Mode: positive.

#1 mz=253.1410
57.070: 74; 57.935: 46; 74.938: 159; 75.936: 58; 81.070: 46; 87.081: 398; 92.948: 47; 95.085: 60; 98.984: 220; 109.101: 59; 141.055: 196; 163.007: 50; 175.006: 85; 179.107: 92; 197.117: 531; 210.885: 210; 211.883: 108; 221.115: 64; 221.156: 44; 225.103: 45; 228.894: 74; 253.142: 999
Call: Tentative composition C12H22NaO4+. The call may need more than this one scan. The spectrum may be mixed. tR 17.2 min. Collision energy 32.

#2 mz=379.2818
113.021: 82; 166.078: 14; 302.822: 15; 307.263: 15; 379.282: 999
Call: Tentative composition C21H40NaO4+. tR 17.2 min. Collision energy 32.

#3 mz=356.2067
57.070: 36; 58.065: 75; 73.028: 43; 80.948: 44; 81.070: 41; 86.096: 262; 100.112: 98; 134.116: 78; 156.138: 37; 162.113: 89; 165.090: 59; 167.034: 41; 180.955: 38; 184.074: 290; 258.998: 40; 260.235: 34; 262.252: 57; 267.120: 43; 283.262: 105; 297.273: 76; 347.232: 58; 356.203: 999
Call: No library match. No confident formula. Small ions: 162.113 C7H16NO3+, 156.138 C9H18NO+, 100.112 C6H14N+, 86.096 C5H12N+, 81.070 C6H9+, 73.028 C3H5O2+, 58.065 C3H8N+, 57.070 C4H9+. tR 17.2 min. Collision energy 32.

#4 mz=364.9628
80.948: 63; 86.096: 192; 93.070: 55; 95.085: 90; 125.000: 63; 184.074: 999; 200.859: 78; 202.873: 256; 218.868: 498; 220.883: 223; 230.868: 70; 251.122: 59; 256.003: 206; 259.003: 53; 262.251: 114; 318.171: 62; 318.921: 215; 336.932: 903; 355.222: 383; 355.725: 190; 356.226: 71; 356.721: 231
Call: Likely inorganic or metal-containing ion. The spectrum may be mixed. tR 17.2 min. Collision energy 32.

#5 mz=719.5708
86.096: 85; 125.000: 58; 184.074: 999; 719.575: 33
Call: Likely formula C39H79N2O7P ([M+H]+, ion C39H80N2O7P+). tR 17.2 min. Collision energy 32.

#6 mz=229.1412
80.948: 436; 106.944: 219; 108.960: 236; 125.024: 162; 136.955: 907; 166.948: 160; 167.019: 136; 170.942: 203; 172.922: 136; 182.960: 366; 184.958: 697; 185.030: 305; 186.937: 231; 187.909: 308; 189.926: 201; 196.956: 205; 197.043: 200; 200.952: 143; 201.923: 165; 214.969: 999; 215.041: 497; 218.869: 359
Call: Likely inorganic or metal-containing ion. The spectrum may be mixed. tR 17.2 min. Collision energy 32.

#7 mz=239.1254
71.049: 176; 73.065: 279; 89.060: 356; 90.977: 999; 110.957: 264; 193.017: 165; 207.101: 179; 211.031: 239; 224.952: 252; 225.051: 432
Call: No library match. No confident formula. Small ions: 89.060 C4H9O2+, 73.065 C4H9O+, 71.049 C4H7O+. Possible markers: 89.060 (polyethylene glycol unit). The spectrum may be mixed. tR 17.2 min. Collision energy 32.

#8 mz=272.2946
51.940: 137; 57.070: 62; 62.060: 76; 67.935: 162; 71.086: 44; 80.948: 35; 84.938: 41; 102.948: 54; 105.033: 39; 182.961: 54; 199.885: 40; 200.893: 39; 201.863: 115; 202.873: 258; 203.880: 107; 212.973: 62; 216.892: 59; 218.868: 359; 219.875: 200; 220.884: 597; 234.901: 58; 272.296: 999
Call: Likely inorganic or metal-containing ion. The spectrum may be mixed. tR 17.2 min. Collision energy 32.

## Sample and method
Organism or sample type: Homo sapiens
Mass spectrometer: Thermo Q Exactive HF-X Orbitrap
Run type: standard
Material: NIST SRM 1950 blood plasma
Sample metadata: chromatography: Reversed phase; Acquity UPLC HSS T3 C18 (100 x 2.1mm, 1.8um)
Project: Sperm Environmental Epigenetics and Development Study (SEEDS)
